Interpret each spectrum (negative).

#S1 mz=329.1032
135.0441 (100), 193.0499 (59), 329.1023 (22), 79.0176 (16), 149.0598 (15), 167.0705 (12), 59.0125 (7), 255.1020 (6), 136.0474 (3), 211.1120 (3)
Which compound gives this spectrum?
The ion is C18H17O6-. Collision energy 27.5.

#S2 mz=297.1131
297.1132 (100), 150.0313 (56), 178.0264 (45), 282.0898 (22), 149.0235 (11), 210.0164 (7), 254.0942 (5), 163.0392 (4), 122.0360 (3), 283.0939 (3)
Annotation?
Low-mass fragments fit 150.0313 C6H4N3O2-, 122.0360 C5H4N3O-. No formula scored well. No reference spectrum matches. Collision energy 27.5.

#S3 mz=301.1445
301.1443 (100, precursor), 162.0313 (11), 203.1071 (9, C13H15O2- loss of C5H6O2), 135.0441 (7), 215.0708 (6, C13H11O3- loss of C5H10O), 148.0156 (5), 202.0625 (5), 202.0994 (4, C13H14O2-•), 188.0835 (3, C12H12O2-•), 201.0549 (3, C12H9O3-)
Which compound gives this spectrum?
The ion is C18H21O4-. Collision energy 27.5.

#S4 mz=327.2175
327.2176 (100, precursor), 171.1019 (35, C9H15O3-), 85.0282 (16), 211.1334 (16, C12H19O3-), 229.1442 (9, C12H21O4- loss of C6H10O), 57.0332 (4), 137.0958 (4), 69.0333 (4), 97.0646 (3), 221.1172 (3)
Best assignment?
Best ion formula, uncertain: C18H31O5-. The call may need more than this one scan. Collision energy 27.5.

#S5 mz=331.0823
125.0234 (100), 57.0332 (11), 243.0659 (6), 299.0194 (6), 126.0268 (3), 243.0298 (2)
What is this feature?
C17H15O7-; most likely C17H16O7 as [M-H]-. No structure assigned. Collision energy 27.5.

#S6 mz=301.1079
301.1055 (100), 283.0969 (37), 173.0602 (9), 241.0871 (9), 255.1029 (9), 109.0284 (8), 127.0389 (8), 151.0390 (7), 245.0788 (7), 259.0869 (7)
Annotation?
Losses from the precursor: H2O to 283.0969, CH2O2 to 255.1029, C2H4O2 to 241.0871. Tentative formulas, best first: C17H17O5-, score 0.94. Assuming C17H17O5-: assigned ions: 283.0969 C17H15O4-, 255.1029 C16H15O3-, 241.0871 C15H13O3-, 173.0602 C11H9O2-. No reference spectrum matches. Collision energy 27.5.

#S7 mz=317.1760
285.1488 (100, C18H21O3- loss of CH4O), 273.1495 (36, C17H21O3- loss of C2H4O), 215.0707 (19, C13H11O3-), 216.0750 (15), 204.0784 (14, C12H12O3-•), 171.0806 (9), 286.1525 (9), 180.0055 (8), 317.1720 (7), 175.0756 (5, C11H11O2-)
What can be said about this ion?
Best ion formula, uncertain: C19H25O4-. Collision energy 27.5.

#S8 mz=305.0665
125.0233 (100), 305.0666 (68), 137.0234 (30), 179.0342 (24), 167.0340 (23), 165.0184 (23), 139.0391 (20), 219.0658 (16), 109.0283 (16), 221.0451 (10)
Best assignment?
Best ion formula, uncertain: C15H13O7-. The call may need more than this one scan. Collision energy 27.5.

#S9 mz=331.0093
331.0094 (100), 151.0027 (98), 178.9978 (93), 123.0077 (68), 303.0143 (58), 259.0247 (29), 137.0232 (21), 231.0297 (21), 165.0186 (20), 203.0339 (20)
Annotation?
The ion is C15H7O9-. Collision energy 27.5.

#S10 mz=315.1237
315.1238 (100, precursor), 141.0548 (42), 181.0498 (29, C9H9O4-), 173.0600 (21, C11H9O2-), 273.1133 (19, C16H17O4- loss of C2H2O), 113.0597 (16), 255.1027 (16, C16H15O3- loss of C2H4O2), 271.1342 (14, C17H19O3- loss of CO2), 59.0125 (12), 191.0343 (7, C10H7O4-)
What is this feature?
The ion is C18H19O5-. Collision energy 27.5.

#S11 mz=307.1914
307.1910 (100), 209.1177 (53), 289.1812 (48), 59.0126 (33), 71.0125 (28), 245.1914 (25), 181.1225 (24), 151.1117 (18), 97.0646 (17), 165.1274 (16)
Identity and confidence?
Best ion formula, uncertain: C18H27O4-. The call may need more than this one scan. Collision energy 27.5.

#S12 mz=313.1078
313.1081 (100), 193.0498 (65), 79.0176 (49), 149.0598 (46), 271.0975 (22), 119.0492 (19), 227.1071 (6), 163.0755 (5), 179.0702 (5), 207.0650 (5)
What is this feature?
The ion is C18H17O5-. Collision energy 27.5.

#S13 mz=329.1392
297.1130 (100, C18H17O4- loss of CH4O), 329.1392 (57, precursor), 253.1231 (21, C17H17O2- loss of C2H4O3), 193.0498 (17, C10H9O4-), 149.0598 (13), 79.0176 (10), 298.1166 (10), 57.0332 (8), 171.0445 (6, C11H7O2-), 167.0706 (4)
Identity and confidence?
C19H21O5-; most likely C19H22O5 as [M-H]-. No structure assigned. Collision energy 27.5.

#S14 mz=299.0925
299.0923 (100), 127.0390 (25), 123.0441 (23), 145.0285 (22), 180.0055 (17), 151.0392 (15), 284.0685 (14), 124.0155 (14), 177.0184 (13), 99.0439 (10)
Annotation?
The ion is C17H15O5-. Collision energy 27.5.

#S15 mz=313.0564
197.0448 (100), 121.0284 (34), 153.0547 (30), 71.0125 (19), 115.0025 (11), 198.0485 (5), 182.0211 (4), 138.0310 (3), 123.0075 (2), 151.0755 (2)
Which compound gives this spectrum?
Tentative formulas, best first: C15H10FN4OS-, score 0.25. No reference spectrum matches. Collision energy 27.5.

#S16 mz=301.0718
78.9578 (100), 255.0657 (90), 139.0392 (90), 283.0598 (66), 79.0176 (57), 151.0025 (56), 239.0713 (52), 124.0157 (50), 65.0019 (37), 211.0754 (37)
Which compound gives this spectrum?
Best ion formula, uncertain: C16H13O6-. Collision energy 27.5.

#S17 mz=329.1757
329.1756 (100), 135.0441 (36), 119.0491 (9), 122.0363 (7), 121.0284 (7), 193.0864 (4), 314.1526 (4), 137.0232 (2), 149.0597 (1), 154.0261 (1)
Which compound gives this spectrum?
The ion is C20H25O4-. Collision energy 27.5.

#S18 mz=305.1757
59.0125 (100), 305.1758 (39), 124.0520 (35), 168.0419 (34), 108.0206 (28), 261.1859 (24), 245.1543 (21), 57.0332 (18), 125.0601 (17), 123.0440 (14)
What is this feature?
Losses from the precursor: CO2 to 261.1859, C2H4O2 to 245.1543. No formula scored well. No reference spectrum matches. Collision energy 27.5.

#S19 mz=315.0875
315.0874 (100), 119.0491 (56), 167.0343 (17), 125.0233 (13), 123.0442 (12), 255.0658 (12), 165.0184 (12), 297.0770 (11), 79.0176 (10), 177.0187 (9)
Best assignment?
Best ion formula, uncertain: C17H15O6-. Collision energy 27.5.

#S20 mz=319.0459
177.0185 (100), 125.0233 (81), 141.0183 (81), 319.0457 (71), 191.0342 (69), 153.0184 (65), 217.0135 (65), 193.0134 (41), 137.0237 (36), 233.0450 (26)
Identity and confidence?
Losses from the precursor: C3H2O3 to 233.0450. No formula scored well. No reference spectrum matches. Collision energy 27.5.

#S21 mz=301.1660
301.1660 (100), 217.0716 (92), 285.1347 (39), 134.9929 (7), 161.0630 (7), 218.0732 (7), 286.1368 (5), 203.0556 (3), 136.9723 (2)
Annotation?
Tentative formulas, best first: C15H25O6-, score 0.58. Top candidate: [M-H]- of C15H26O6. Assuming C15H25O6-: main product ions: 285.1347 C14H21O6-, 217.0716 C9H13O6-, 134.9929 C3H3O6-. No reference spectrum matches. Collision energy 27.5.

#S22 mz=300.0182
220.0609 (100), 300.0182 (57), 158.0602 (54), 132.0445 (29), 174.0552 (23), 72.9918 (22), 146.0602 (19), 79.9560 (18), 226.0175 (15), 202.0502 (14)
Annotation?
Losses from the precursor: C2H2O3 to 226.0175, SO3 to 220.0609. No formula scored well. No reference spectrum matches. Collision energy 27.5.

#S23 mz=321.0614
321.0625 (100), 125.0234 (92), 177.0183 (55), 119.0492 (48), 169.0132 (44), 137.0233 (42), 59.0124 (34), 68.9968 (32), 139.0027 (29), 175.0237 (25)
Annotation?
C15H13O8-; most likely C15H14O8 as [M-H]-. No structure assigned. Collision energy 27.5.

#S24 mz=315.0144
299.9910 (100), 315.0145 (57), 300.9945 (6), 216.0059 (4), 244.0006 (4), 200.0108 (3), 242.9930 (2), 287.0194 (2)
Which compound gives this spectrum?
Tentatively 3-O-methylellagic acid, COc1c(O)cc2c(=O)oc3c(O)c(O)cc4c(=O)oc1c2c34 or a related isomer (C15H8O8, [M-H]-). Collision energy 27.5.
Structure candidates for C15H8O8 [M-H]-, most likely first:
3-O-methylellagic acid, COc1c(O)cc2c(=O)oc3c(O)c(O)cc4c(=O)oc1c2c34 (0.28)
COc1cc2c(=O)oc3c(O)c(O)cc4c(=O)oc(c1O)c2c34 (0.11)
COc1c(O)cc2oc(=O)c3cc(O)c(O)c4oc(=O)c1c2c43 (in silico) (0.07)
other (0.54)

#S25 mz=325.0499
325.0500 (100, precursor), 245.0929 (47, C13H13N2O3- loss of SO3), 74.0235 (41), 203.0821 (38, C11H11N2O2-), 237.0336 (13, C10H9N2O3S- loss of C3H4O3), 116.0342 (13), 98.0235 (11), 116.0495 (11), 70.0285 (7), 157.0763 (7, C10H9N2-)
What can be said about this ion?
C13H13N2O6S-; most likely C13H14N2O6S as [M-H]-. No structure assigned. Collision energy 27.5.

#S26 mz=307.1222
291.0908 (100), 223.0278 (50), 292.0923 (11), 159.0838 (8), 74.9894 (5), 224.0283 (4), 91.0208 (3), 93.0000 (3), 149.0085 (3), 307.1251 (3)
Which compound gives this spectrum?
Tentative formulas, best first: C13H23O6S-, score 0.15. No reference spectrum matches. Collision energy 27.5.

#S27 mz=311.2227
311.2226 (100, precursor), 211.1333 (27, C12H19O3-), 293.2119 (20, C18H29O3- loss of H2O), 197.1173 (17), 129.0910 (8), 199.1330 (8), 181.1219 (5), 59.0124 (5), 113.0959 (4), 169.1226 (3, C10H17O2-)
Which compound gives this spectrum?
Best ion formula, uncertain: C18H31O4-. The call may need more than this one scan. Collision energy 27.5.

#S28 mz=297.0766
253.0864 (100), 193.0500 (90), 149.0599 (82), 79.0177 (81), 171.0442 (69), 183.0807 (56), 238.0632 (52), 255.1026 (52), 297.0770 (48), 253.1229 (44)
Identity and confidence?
The ion is C17H13O5-. Collision energy 27.5.

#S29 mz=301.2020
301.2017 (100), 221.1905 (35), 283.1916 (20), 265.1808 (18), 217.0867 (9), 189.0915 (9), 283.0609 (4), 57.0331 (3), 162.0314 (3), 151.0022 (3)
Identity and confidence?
Losses from the precursor: H2O to 283.1916, 2 H2O to 265.1808. No formula scored well. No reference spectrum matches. Collision energy 27.5.

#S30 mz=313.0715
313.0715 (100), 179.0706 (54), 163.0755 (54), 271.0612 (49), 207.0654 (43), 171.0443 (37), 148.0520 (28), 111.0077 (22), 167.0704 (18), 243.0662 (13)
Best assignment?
The ion is C17H13O6-. Collision energy 27.5.

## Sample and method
Source given for the study: Morella rubra
Acquired on: Q Exactive
Study: Reference metabolome of Morella rubra, several tissues, redundant spectra removed
